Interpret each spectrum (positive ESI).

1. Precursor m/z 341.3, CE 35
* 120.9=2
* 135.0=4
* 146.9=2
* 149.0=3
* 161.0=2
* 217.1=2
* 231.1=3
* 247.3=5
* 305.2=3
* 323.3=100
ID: Ion formula probably C23H33O2+. This spectrum alone may not be enough to confirm it. Observed at 4279 s.

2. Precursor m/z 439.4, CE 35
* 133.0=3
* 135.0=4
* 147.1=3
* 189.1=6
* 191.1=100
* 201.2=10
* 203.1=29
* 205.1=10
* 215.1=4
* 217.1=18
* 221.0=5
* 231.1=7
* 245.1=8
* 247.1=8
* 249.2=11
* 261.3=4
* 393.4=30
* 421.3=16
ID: Ion formula probably C30H47O2+. This spectrum alone may not be enough to confirm it. Observed at 4251 s.

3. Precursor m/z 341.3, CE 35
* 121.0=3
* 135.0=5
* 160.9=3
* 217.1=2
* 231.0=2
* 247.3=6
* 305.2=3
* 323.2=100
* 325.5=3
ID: Ion formula probably C23H33O2+. This spectrum alone may not be enough to confirm it. Observed at 4240 s.

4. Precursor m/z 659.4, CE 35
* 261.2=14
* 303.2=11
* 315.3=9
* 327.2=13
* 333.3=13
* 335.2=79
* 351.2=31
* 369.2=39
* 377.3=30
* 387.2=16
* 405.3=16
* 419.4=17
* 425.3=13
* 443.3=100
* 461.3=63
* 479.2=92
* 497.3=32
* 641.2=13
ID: Ion formula probably C33H55O13+. This spectrum alone may not be enough to confirm it. Observed at 4306 s.

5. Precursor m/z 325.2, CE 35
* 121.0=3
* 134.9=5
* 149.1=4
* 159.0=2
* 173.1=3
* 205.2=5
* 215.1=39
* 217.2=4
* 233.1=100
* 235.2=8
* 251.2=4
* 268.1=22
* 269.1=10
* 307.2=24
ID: Ion formula probably C19H33O4+. This spectrum alone may not be enough to confirm it. Observed at 3986 s.

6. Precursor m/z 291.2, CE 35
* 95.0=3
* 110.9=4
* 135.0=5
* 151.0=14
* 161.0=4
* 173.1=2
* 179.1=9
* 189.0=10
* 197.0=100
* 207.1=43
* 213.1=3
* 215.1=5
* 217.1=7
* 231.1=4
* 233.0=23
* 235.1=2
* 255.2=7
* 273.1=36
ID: Ion formula probably C18H27O3+. This spectrum alone may not be enough to confirm it. Observed at 4224 s.

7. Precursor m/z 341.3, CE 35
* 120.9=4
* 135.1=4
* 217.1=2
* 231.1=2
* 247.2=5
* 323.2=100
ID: Ion formula probably C23H33O2+. This spectrum alone may not be enough to confirm it. Observed at 4243 s.

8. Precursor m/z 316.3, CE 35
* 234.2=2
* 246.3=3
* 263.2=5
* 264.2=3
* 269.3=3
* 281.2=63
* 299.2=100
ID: Ion formula probably C18H38NO3+. This spectrum alone may not be enough to confirm it. Observed at 3890 s.

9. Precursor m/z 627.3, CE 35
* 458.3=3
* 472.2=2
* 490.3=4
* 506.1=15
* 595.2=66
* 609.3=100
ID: Ion formula probably C35H39N4O7+. This spectrum alone may not be enough to confirm it. Observed at 4278 s.

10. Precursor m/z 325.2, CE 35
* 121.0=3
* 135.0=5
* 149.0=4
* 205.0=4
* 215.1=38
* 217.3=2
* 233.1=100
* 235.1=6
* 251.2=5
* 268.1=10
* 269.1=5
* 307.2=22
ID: Ion formula probably C19H33O4+. This spectrum alone may not be enough to confirm it. Observed at 3989 s.

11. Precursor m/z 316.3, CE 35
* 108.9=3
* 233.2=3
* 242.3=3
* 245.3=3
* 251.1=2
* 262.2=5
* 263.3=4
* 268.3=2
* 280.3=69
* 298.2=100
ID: Ion formula probably C18H38NO3+. This spectrum alone may not be enough to confirm it. Observed at 3893 s.

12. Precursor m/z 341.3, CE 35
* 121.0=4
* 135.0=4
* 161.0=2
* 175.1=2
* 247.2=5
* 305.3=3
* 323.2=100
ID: Ion formula probably C23H33O2+. This spectrum alone may not be enough to confirm it. Observed at 4283 s.

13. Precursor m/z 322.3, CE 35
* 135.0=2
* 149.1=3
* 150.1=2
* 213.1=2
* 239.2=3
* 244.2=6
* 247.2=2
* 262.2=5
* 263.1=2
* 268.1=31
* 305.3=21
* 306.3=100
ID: Ion formula probably C20H36NO2+. This spectrum alone may not be enough to confirm it. Observed at 4215 s.

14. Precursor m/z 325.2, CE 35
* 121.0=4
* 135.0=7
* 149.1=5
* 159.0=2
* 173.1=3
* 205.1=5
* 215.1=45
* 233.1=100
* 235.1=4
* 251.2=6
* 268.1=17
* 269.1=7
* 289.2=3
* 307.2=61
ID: Ion formula probably C19H33O4+. This spectrum alone may not be enough to confirm it. Observed at 3930 s.

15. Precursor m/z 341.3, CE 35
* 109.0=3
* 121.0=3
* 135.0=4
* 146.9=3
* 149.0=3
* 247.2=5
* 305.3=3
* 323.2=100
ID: Ion formula probably C23H33O2+. This spectrum alone may not be enough to confirm it. Observed at 4190 s.

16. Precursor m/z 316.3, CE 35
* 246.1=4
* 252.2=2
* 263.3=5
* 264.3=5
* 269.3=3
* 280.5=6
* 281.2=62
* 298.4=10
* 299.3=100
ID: Ion formula probably C18H38NO3+. This spectrum alone may not be enough to confirm it. Observed at 3893 s.

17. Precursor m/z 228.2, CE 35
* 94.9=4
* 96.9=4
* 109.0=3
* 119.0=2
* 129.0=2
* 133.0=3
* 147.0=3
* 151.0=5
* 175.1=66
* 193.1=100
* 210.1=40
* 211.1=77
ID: Ion formula probably C13H26NO2+. This spectrum alone may not be enough to confirm it. Observed at 4225 s.

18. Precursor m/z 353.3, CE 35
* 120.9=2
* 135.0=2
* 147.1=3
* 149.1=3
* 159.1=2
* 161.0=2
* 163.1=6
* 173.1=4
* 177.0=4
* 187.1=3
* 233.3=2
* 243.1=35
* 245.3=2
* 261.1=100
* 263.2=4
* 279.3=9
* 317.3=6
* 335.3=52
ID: Ion formula probably C21H37O4+. This spectrum alone may not be enough to confirm it. Observed at 4302 s.

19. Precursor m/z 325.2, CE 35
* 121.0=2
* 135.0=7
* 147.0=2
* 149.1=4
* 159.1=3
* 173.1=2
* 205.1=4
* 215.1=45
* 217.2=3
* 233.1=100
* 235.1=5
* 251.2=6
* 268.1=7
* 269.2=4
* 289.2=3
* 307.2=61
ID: Ion formula probably C19H33O4+. This spectrum alone may not be enough to confirm it. Observed at 3920 s.

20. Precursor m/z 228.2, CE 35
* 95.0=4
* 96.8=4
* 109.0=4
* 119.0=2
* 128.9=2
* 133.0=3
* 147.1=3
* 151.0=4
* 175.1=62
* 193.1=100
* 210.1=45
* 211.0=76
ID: Ion formula probably C13H26NO2+. This spectrum alone may not be enough to confirm it. Observed at 4230 s.

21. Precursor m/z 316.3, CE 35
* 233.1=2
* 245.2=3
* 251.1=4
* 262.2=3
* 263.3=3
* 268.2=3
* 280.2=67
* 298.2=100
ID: Ion formula probably C18H38NO3+. This spectrum alone may not be enough to confirm it. Observed at 3885 s.

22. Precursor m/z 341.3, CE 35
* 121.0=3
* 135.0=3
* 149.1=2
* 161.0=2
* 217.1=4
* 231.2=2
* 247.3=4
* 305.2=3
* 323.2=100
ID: Ion formula probably C23H33O2+. This spectrum alone may not be enough to confirm it. Observed at 4210 s.

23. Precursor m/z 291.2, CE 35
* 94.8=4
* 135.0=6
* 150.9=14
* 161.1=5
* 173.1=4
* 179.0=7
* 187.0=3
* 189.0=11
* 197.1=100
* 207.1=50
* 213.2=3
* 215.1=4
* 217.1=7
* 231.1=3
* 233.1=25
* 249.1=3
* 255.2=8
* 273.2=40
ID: Ion formula probably C18H27O3+. This spectrum alone may not be enough to confirm it. Observed at 4234 s.

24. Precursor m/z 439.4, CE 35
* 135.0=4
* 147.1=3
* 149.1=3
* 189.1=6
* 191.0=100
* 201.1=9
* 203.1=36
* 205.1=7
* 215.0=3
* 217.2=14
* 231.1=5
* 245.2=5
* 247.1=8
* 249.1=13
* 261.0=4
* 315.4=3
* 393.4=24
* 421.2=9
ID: Ion formula probably C30H47O2+. This spectrum alone may not be enough to confirm it. Observed at 4254 s.

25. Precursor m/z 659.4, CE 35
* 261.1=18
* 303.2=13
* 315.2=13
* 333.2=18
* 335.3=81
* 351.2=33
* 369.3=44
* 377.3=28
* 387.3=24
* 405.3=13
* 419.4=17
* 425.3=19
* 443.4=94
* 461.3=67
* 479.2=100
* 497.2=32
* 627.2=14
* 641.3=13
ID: Ion formula probably C33H55O13+. This spectrum alone may not be enough to confirm it. Observed at 4302 s.

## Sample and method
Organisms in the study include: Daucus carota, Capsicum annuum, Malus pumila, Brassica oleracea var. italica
Acquired on: LTQ-FT (Thermo Fisher Scientific)
This injection: organism: Spinacia oleracea; isolate: KDRI2022_SE62_KP013; tissue: shoot
Project: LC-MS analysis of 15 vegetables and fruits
